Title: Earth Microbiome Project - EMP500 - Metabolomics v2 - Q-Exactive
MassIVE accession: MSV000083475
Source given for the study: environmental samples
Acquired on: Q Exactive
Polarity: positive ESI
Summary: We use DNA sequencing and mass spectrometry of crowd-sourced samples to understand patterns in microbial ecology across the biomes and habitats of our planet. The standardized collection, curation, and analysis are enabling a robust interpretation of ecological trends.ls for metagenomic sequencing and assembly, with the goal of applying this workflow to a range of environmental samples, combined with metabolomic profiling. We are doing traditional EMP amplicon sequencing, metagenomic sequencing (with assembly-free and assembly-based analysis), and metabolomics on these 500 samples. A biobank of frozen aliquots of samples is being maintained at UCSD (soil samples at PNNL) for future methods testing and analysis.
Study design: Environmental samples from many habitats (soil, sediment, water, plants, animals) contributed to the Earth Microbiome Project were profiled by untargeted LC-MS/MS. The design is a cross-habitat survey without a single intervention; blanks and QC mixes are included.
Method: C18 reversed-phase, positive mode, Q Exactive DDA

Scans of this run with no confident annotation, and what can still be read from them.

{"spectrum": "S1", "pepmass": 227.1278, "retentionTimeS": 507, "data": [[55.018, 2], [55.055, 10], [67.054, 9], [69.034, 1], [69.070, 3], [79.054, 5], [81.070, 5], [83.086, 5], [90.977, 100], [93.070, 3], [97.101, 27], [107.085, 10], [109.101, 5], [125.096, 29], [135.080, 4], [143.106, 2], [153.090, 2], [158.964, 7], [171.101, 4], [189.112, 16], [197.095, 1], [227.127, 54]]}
Composition C12H19O4+; not identified further.

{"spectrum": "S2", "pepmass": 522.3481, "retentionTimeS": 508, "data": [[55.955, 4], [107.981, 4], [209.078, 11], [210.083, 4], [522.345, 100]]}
Ion formula probably C28H50NaO7+.

{"spectrum": "S3", "pepmass": 313.2734, "chargeState": "1+", "retentionTimeS": 510, "data": [[55.055, 5, "C4H7+"], [57.034, 18, "C3H5O+"], [57.070, 59, "C4H9+"], [67.055, 8, "C5H7+"], [69.070, 11, "C5H9+"], [71.086, 49, "C5H11+"], [81.070, 24, "C6H9+"], [83.086, 19, "C6H11+"], [85.065, 3, "C5H9O+"], [85.101, 30, "C6H13+"], [89.060, 5], [95.085, 33, "C7H11+"], [97.101, 9, "C7H13+"], [103.075, 5, "C5H11O2+"], [109.101, 16, "C8H13+"], [123.117, 8, "C9H15+ loss of C10H22O3"], [143.991, 3], [239.237, 5, "C16H31O+ loss of C3H6O2"], [248.158, 2], [257.248, 8, "C16H33O2+ loss of C3H4O"], [308.941, 3], [313.273, 100, "C19H37O3+ precursor"]]}
Probably MG 16:0, C19H38O4, as [M+H-H2O]+. Confidence 0.84.

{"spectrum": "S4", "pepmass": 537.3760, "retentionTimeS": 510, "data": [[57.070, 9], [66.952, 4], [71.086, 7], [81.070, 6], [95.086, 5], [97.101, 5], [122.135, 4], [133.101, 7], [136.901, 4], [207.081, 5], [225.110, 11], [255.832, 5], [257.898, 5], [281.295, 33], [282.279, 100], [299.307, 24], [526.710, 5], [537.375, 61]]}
Ion formula probably C29H54NaO7+. Some main peaks are unassigned, so the spectrum may be mixed.

{"spectrum": "S5", "pepmass": 323.1484, "chargeState": "1+", "retentionTimeS": 512, "data": [[57.034, 7, "C3H5O+"], [83.049, 41, "C5H7O+"], [95.086, 3], [107.049, 100, "C7H7O+"], [121.064, 4, "C8H9O+"], [127.076, 4, "C7H11O2+ loss of C10H12O4"], [137.175, 3], [140.990, 4], [159.080, 5, "C11H11O+ loss of C6H12O5"], [182.031, 3], [217.105, 5], [306.744, 4], [323.150, 30, "C17H23O6+ precursor"]]}
Ion formula probably C17H23O6+. Possibly formed in the source. Confidence 0.74.

{"spectrum": "S6", "pepmass": 509.3831, "chargeState": "1+", "retentionTimeS": 514, "data": [[55.055, 37, "C4H7+"], [57.034, 3], [57.070, 7, "C4H9+"], [62.029, 3], [67.055, 27, "C5H7+"], [69.034, 8, "C4H5O+"], [69.070, 30, "C5H9+"], [71.086, 5, "C5H11+"], [79.054, 14, "C6H7+"], [81.070, 37, "C6H9+"], [83.086, 44, "C6H11+"], [85.101, 5, "C6H13+"], [93.070, 11, "C7H9+"], [95.086, 33, "C7H11+"], [97.101, 100, "C7H13+"], [101.097, 4, "C6H13O+"], [107.086, 25, "C8H11+"], [109.101, 17, "C8H13+"], [121.101, 17, "C9H13+"], [123.117, 5, "C9H15+"], [125.096, 85, "C8H13O+"], [135.081, 4, "C9H11O+"], [135.117, 18, "C10H15+"], [143.106, 4, "C8H15O2+"], [149.133, 6, "C11H17+"], [153.091, 4], [171.101, 12, "C9H15O3+"], [189.112, 57, "C9H17O4+"], [206.205, 4], [227.129, 20], [247.242, 4, "C18H31+"], [251.315, 4], [265.252, 6, "C18H33O+"], [373.229, 4], [373.273, 6], [509.385, 60, "C30H53O6+ precursor"]]}
Ion formula probably C30H53O6+. Confidence 0.59.

{"spectrum": "S7", "pepmass": 395.3673, "chargeState": "1+", "retentionTimeS": 515, "data": [[57.070, 15, "C4H9+"], [67.055, 9, "C5H7+"], [69.070, 14, "C5H9+"], [71.086, 14, "C5H11+"], [81.070, 26, "C6H9+"], [83.086, 10, "C6H11+"], [85.101, 8, "C6H13+"], [95.085, 29, "C7H11+"], [97.101, 12, "C7H13+"], [105.070, 29, "C8H9+"], [107.085, 14, "C8H11+"], [109.101, 19, "C8H13+"], [111.117, 7, "C8H15+"], [119.086, 11, "C9H11+"], [121.101, 12, "C9H13+"], [123.117, 13, "C9H15+"], [131.086, 7, "C10H11+"], [133.101, 17, "C10H13+"], [135.117, 10, "C10H15+"], [145.101, 16, "C11H13+"], [147.116, 17, "C11H15+"], [157.100, 6, "C12H13+"], [159.117, 44, "C12H15+"], [161.132, 16, "C12H17+"], [173.132, 22, "C13H17+"], [175.148, 10, "C13H19+"], [185.132, 6, "C14H17+"], [187.147, 10, "C14H19+"], [199.148, 10, "C15H19+ loss of C14H28"], [201.164, 12, "C15H21+ loss of C14H26"], [213.163, 14, "C16H21+ loss of C13H26"], [215.179, 9, "C16H23+ loss of C13H24"], [241.195, 11, "C18H25+ loss of C11H22"], [255.210, 14, "C19H27+ loss of C10H20"], [297.258, 8, "C22H33+ loss of C7H14"], [395.367, 100, "C29H47+ precursor"]]}
C29H47+; most likely C29H50O2 as [M+H-2H2O]+. No structure assigned. Class: Steroids and steroid derivatives. Confidence 0.85.

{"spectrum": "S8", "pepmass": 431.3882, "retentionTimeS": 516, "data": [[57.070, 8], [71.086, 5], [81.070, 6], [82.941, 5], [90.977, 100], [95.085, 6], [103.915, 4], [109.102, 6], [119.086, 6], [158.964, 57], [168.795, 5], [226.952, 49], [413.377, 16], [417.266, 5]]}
Composition C29H51O2+; not identified further. This ion alone may not settle the call. Some main peaks are unassigned, so the spectrum may be mixed.
